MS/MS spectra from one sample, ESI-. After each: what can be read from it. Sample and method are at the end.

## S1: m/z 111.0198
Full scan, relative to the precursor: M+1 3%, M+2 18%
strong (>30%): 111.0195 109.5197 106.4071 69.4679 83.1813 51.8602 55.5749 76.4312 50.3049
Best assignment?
Best ion formula, uncertain: C4H3N2O2-. Possibly formed in the source. Some main peaks are unassigned, so the spectrum may be mixed. Retention 1.7 min. CE 35.

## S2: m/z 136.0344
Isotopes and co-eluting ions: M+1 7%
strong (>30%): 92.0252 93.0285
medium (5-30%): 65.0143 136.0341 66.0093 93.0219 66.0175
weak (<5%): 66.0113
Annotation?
Likely formula C5H4N4O ([M-H]-, ion C5H3N4O-). What was isolated is the M+1 isotope of that ion. Retention 1.7 min. CE 35.

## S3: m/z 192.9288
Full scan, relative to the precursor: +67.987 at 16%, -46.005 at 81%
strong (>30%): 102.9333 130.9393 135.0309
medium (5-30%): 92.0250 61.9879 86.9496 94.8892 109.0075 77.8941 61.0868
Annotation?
Reads as inorganic or metal-containing ion. Retention 1.7 min. CE 35.

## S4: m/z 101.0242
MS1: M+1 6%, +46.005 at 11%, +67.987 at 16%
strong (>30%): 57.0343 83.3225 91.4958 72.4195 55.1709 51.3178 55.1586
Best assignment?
The ion is C4H5O3-. This scan alone may not settle the call. Some main peaks are unassigned, so the spectrum may be mixed. Retention 1.7 min. CE 35.

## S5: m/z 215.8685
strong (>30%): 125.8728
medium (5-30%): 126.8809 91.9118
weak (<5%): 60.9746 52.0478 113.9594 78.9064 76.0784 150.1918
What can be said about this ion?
Reads as inorganic or metal-containing ion. Retention 1.7 min. CE 35.

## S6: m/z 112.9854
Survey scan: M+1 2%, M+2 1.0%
strong (>30%): 68.9955 [CF3- (loss of CO2)]
weak (<5%): 84.9903 [CF3O- (loss of CO)]
Identity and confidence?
Tentatively Trifluoroacetic acid, O=C(O)C(F)(F)F (C2HF3O2, [M-H]-). Retention 1.7 min. CE 35.
Chance of each structure for C2HF3O2 [M-H]-: Trifluoroacetic acid, O=C(O)C(F)(F)F (0.51); something else (0.49)

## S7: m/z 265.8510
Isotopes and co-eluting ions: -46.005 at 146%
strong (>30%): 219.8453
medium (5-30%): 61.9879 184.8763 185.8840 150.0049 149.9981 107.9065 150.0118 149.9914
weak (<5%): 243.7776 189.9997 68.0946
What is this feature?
Reads as inorganic or metal-containing ion. Retention 1.6 min. CE 35.

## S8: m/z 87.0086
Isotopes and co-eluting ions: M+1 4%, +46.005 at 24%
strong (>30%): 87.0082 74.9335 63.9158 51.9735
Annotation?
The ion is C3H3O3-. Possibly formed in the source. Some main peaks are unassigned, so the spectrum may be mixed. Retention 1.7 min. CE 35.

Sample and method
Organism: Vibrio cholerae
MS platform: Thermo Fusion Orbitrap
Study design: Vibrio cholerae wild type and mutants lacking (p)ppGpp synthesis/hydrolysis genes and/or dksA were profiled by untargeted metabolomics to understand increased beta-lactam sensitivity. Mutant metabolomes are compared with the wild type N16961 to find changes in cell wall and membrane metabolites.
Run details: material: bacterial cells; strain: N16961 background; method: rp neg; factor: mutanat; sample source: Bacterial origin
Project: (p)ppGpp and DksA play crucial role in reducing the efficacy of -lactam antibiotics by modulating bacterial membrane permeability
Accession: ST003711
